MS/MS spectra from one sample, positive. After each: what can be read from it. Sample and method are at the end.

{"Id": 1, "Precursor": 365.3204, "Z": "1+", "peakList": [[81.0702, 0.07, "C6H9+"], [95.0856, 0.29, "C7H11+"], [107.0857, 0.08, "C8H11+"], [109.1012, 0.17, "C8H13+"], [121.1010, 0.09, "C9H13+"], [147.1166, 0.09, "C11H15+"], [149.1329, 0.07, "C11H17+"], [159.1167, 0.16, "C12H15+"], [161.1326, 0.16, "C12H17+"], [163.1483, 0.09, "C12H19+"], [173.1333, 0.16, "C13H17+"], [175.1490, 0.09, "C13H19+"], [187.1484, 0.09, "C14H19+"], [201.1640, 0.17, "C15H21+"], [215.1797, 0.08, "C16H23+"], [227.1798, 0.09, "C17H23+"], [241.1973, 0.08], [365.3203, 1.00, "C27H41+ (precursor)"]]}
Tentative composition C27H41+. Retention time: 7.1 min.

{"Id": 2, "Precursor": 326.2686, "Z": "1+", "peakList": [[55.0547, 0.06, "C4H7+"], [57.0704, 0.06, "C4H9+"], [67.0545, 0.11, "C5H7+"], [69.0702, 0.20, "C5H9+"], [71.0854, 0.05, "C5H11+"], [76.0395, 1.00, "C2H6NO2+"], [81.0701, 0.15, "C6H9+"], [83.0856, 0.10, "C6H11+"], [93.0699, 0.12, "C7H9+"], [95.0856, 0.19, "C7H11+"], [97.1013, 0.16, "C7H13+"], [111.1168, 0.05, "C8H15+"], [121.1011, 0.18, "C9H13+"], [135.1167, 0.14, "C10H15+"], [149.1332, 0.05, "C11H17+"], [233.2262, 0.06, "C17H29+"], [251.2367, 0.05, "C17H31O+"], [326.2680, 0.36, "C19H36NO3+ (precursor)"]]}
Probably FA 17:1 amide of glycine, C19H35NO3, as [M+H]+. Retention time: 6.8 min.

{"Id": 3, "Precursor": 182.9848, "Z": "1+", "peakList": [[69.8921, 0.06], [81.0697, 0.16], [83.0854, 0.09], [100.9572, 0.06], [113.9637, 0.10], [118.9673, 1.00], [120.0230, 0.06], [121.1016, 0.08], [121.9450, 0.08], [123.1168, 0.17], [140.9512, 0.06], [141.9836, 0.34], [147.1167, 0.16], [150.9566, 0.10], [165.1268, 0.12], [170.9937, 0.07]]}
Reads as inorganic or metal-containing ion. Retention time: 6.6 min.

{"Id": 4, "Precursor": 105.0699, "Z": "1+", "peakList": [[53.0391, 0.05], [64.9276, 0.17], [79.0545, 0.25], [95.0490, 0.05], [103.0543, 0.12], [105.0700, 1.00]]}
Composition C8H9+; not identified further. Retention time: 7.1 min.

{"Id": 5, "Precursor": 322.2736, "Z": "1+", "peakList": [[62.0605, 1.00, "C2H8NO+"], [81.0700, 0.10, "C6H9+"], [95.0856, 0.11, "C7H11+"], [107.0851, 0.05, "C8H11+"], [109.1011, 0.08, "C8H13+"], [121.1011, 0.05, "C9H13+"], [322.2735, 0.29, "C20H36NO2+ (precursor)"]]}
A weak lead: NAE 18:3, C20H35NO2, [M+H]+. Retention time: 6.5 min.

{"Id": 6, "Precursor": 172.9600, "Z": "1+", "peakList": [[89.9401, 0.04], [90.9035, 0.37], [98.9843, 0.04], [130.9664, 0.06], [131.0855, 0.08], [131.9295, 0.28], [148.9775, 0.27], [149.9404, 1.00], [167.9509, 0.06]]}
Reads as inorganic or metal-containing ion. Retention time: 7.2 min.

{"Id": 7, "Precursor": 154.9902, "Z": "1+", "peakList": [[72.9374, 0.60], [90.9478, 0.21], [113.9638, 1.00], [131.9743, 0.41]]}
Reads as inorganic or metal-containing ion. Retention time: 7.0 min.

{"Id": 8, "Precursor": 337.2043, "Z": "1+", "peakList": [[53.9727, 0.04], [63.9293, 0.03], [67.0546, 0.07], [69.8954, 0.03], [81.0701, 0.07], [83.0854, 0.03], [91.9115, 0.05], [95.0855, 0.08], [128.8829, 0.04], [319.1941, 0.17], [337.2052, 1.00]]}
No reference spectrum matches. Candidate ion formulas, none certain: C19H30ClN2O+, score 0.14. Neutral losses: H2O to 319.1941. Fragments with one fitting formula: 95.0855 C7H11+, 83.0854 C6H11+, 81.0701 C6H9+, 67.0546 C5H7+. Retention time: 6.5 min.

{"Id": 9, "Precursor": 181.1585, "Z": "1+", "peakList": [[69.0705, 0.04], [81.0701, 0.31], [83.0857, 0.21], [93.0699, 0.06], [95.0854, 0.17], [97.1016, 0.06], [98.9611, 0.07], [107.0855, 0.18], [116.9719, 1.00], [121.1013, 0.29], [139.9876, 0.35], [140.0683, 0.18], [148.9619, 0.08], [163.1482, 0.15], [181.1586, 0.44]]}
Composition C12H21O+; not identified further. Retention time: 6.8 min.

{"Id": 10, "Precursor": 453.3179, "Z": "1+", "peakList": [[115.0365, 0.40, "C3H8NaO3+"], [361.2710, 0.04, "C21H38NaO3+"], [453.3184, 1.00, "C24H46NaO6+ (precursor)"]]}
Likely formula C24H46O6 ([M+Na]+, ion C24H46NaO6+). Retention time: 6.5 min.

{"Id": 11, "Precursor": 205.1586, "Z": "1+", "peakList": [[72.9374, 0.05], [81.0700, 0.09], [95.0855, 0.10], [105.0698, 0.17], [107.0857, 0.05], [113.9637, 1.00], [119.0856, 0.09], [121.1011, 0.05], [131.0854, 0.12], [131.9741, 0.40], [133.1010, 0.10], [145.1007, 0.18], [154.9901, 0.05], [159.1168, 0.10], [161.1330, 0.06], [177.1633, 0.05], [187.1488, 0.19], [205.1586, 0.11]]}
Composition C14H21O+; not identified further. Much of the strong signal is not assigned to this ion. Retention time: 6.8 min.

{"Id": 12, "Precursor": 171.1491, "Z": "1+", "peakList": [[69.0111, 0.04], [72.0447, 0.57, "C3H6NO+"], [72.9372, 0.07], [83.0857, 0.10, "C6H11+"], [89.0709, 0.69, "C3H9N2O+"], [89.9397, 0.08], [96.9923, 0.05], [107.9501, 0.06], [125.9606, 0.09], [130.9666, 0.22], [134.9471, 0.05], [143.0864, 0.09], [147.9696, 0.07], [148.9771, 0.48], [156.0924, 0.06], [171.1494, 1.00, "C9H19N2O+ (precursor)"]]}
[M+H]+ of C9H18N2O; a weak lead is 3-Cyclohexyl-1,1-dimethylurea, CN(C)C(=O)NC1CCCCC1 or something close to it. Retention time: 6.7 min.
Chance of each structure for C9H18N2O [M+H]+: 46% 3-Cyclohexyl-1,1-dimethylurea, CN(C)C(=O)NC1CCCCC1; 54% other

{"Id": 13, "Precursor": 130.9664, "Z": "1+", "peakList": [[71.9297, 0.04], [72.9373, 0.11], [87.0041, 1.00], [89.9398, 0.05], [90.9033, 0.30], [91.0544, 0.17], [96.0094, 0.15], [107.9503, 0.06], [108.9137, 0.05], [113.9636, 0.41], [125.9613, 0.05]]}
Reads as inorganic or metal-containing ion. Retention time: 6.9 min.

{"Id": 14, "Precursor": 495.3081, "Z": "1+", "peakList": [[57.0339, 0.05, "C3H5O+"], [81.0701, 0.08, "C6H9+"], [95.0855, 0.05, "C7H11+"], [98.9841, 0.72, "H4O4P+"], [155.0103, 1.00, "C3H8O5P+"], [173.0209, 0.24, "C3H10O6P+"], [229.0476, 0.15, "C6H14O7P+"], [305.9304, 0.04], [356.8466, 0.05], [376.2616, 0.04]]}
Likely formula C24H47O8P ([M+H]+, ion C24H48O8P+). Class: Glycerophospholipids. Retention time: 6.9 min.

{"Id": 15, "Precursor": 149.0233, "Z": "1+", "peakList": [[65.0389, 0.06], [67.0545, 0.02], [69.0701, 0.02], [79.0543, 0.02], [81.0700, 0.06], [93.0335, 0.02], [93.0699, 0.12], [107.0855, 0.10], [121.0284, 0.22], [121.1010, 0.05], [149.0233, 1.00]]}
Composition C8H5O3+; not identified further. Retention time: 6.7 min.

{"Id": 16, "Precursor": 165.0909, "Z": "1+", "peakList": [[67.0545, 0.05, "C5H7+"], [81.0700, 0.04, "C6H9+"], [83.0605, 0.02], [95.0859, 0.01, "C7H11+"], [107.0604, 0.02], [109.1011, 0.10, "C8H13+"], [113.9635, 0.02], [115.9641, 0.05], [116.9718, 0.02], [119.0855, 0.08, "C9H11+"], [122.0722, 0.02], [124.0870, 0.06], [124.9559, 0.01], [137.0960, 0.30, "C9H13O+"], [142.9671, 0.18], [147.1161, 0.02], [148.0869, 0.06], [165.0911, 1.00, "C10H13O2+ (precursor)"]]}
Tentatively Duroquinone, CC1=C(C)C(=O)C(C)=C(C)C1=O (C10H12O2, [M+H]+). Retention time: 6.8 min.
Chance of each structure for C10H12O2 [M+H]+: 62% Duroquinone, CC1=C(C)C(=O)C(C)=C(C)C1=O; 4% CC1=C2CCC(C)C=C2OC1=O; 34% other

{"Id": 17, "Precursor": 247.1670, "Z": "1+", "peakList": [[58.9602, 0.05], [75.9033, 0.06], [107.0860, 0.07, "C8H11+"], [124.0869, 1.00, "C6H10N3+"], [145.1008, 0.06], [166.1955, 0.07], [173.1324, 0.11], [201.1639, 0.10], [239.2089, 0.07], [247.1693, 0.11, "C12H19N6+ (precursor)"]]}
Composition C12H19N6+; not identified further. A better scan would help confirm this. Retention time: 6.9 min.

{"Id": 18, "Precursor": 230.1400, "Z": "1+", "peakList": [[107.0846, 0.03, "C8H11+"], [109.0112, 0.02], [111.1195, 0.03], [124.0869, 0.06, "C6H10N3+"], [148.0869, 0.14, "C8H10N3+"], [189.1146, 0.03], [230.1404, 1.00, "C12H16N5+ (precursor)"]]}
Likely formula C12H15N5 ([M+H]+, ion C12H16N5+). A better scan would help confirm this. Retention time: 7.1 min.
Chance of each structure for C12H15N5 [M+H]+: 44% Cc1cc(C)nc(Nc2nc(C)cc(C)n2)n1; 56% other

{"Id": 19, "Precursor": 301.1540, "Z": "1+", "peakList": [[51.9346, 0.04], [52.0121, 0.04], [55.9418, 0.04], [120.0811, 0.07, "C8H10N+"], [165.0380, 0.05], [179.0363, 0.06], [273.1590, 0.24, "C16H21N2O2+"], [301.1537, 1.00, "C17H21N2O3+ (precursor)"]]}
Tentative composition C17H21N2O3+. Retention time: 6.7 min.
Chance of each structure for C17H20N2O3 [M+H]+: 8% C=CCC12CC(O)CN1C(=O)C(Cc1ccccc1)NC2=O; 5% O=CC1CCN(c2ccc(C3CCC(=O)NC3=O)cc2)CC1; 87% other

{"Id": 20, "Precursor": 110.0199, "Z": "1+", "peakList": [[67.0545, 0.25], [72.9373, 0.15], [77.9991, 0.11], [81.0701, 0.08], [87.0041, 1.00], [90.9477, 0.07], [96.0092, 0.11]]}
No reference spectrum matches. No confident formula. Retention time: 6.6 min.

{"Id": 21, "Precursor": 441.2997, "Z": "1+", "peakList": [[73.9287, 0.06], [75.9245, 0.08], [81.0700, 0.10, "C6H9+"], [95.0854, 0.16, "C7H11+"], [107.0855, 0.09, "C8H11+"], [109.1012, 0.14, "C8H13+"], [119.0857, 0.07, "C9H11+"], [121.1014, 0.09, "C9H13+"], [123.1162, 0.07, "C9H15+"], [135.1165, 0.08, "C10H15+"], [151.0755, 1.00, "C9H11O2+"], [161.1324, 0.09, "C12H17+"], [165.0912, 0.09, "C10H13O2+"], [176.2072, 0.06], [191.1067, 0.16, "C12H15O2+"], [229.2704, 0.07], [293.0820, 0.09], [311.2161, 0.07]]}
[M+H]+ of C28H40O4; a weak lead is 13'-carboxy-gamma-tocotrienol, CC(=CCCC(C)=CCCC1(C)CCc2cc(O)c(C)c(C)c2O1)CCC=C(C)C(=O)O or something close to it. Retention time: 7.0 min.
Chance of each structure for C28H40O4 [M+H]+: 34% 13'-carboxy-gamma-tocotrienol, CC(=CCCC(C)=CCCC1(C)CCc2cc(O)c(C)c(C)c2O1)CCC=C(C)C(=O)O; 5% CC(=CCCC(C)=CCCC1(C)CCc2c(C)c(O)cc(C)c2O1)CCC=C(C)C(=O)O; 61% other

{"Id": 22, "Precursor": 194.1173, "Z": "1+", "peakList": [[58.0657, 0.18, "C3H8N+"], [71.9521, 0.03], [107.0491, 0.04, "C7H7O+"], [111.9684, 0.07], [135.0440, 0.64, "C8H7O2+"], [148.9771, 0.06], [194.1174, 1.00, "C11H16NO2+ (precursor)"]]}
Tentatively (4-carboxyphenyl)methyl-trimethylazanium, C[N+](C)(C)Cc1ccc(C(=O)O)cc1 (C11H16NO2, [M]+). Retention time: 6.8 min.
Chance of each structure for C11H16NO2 [M]+: 58% (4-carboxyphenyl)methyl-trimethylazanium, C[N+](C)(C)Cc1ccc(C(=O)O)cc1; 6% (3-carboxyphenyl)methyl-trimethylazanium, C[N+](C)(C)Cc1cccc(C(=O)O)c1; 36% other

{"Id": 23, "Precursor": 167.1429, "Z": "1+", "peakList": [[55.0547, 0.29, "C4H7+"], [67.0546, 0.17, "C5H7+"], [69.0702, 0.58, "C5H9+"], [81.0700, 0.34, "C6H9+"], [83.0493, 0.18, "C5H7O+"], [83.0857, 0.57, "C6H11+"], [84.9598, 0.81], [93.0698, 0.35, "C7H9+"], [95.0856, 0.29, "C7H11+"], [97.0648, 0.21, "C6H9O+"], [97.1012, 0.15, "C7H13+"], [102.9702, 0.19], [107.0854, 0.32, "C8H11+"], [109.1013, 0.15, "C8H13+"], [111.0805, 0.21, "C7H11O+"], [121.1010, 0.24, "C9H13+"], [149.1326, 0.71, "C11H17+"], [167.1431, 1.00, "C11H19O+ (precursor)"]]}
Composition C11H19O+; not identified further. Retention time: 7.0 min.

{"Id": 24, "Precursor": 546.3529, "Z": "1+", "peakList": [[86.0966, 0.11, "C5H12N+"], [93.0913, 0.05], [100.1376, 0.04], [104.1068, 1.00, "C5H14NO+"], [208.0150, 0.05], [328.0389, 0.06], [407.7942, 0.06], [487.2847, 0.16]]}
Likely formula C26H54NO7P ([M+Na]+, ion C26H54NNaO7P+). Retention time: 6.8 min.

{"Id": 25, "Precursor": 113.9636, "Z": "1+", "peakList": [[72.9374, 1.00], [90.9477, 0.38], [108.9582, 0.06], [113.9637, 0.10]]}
Reads as iron adduct ion (FeC2H4NO+). Retention time: 7.0 min.

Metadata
Source: Mus musculus
MS platform: Q Exactive
Material: feces
Strain: C57BL/6N
Method: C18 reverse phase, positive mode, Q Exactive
Social defeat: SHC
Setting: chronic disruption of rhythms
Latitude and longitude as deposited: 40.10 N, 107.25 W
Treatment: vehicle (borate-buffered saline)
Time: day 48
Data set: ONR Primary - Stool
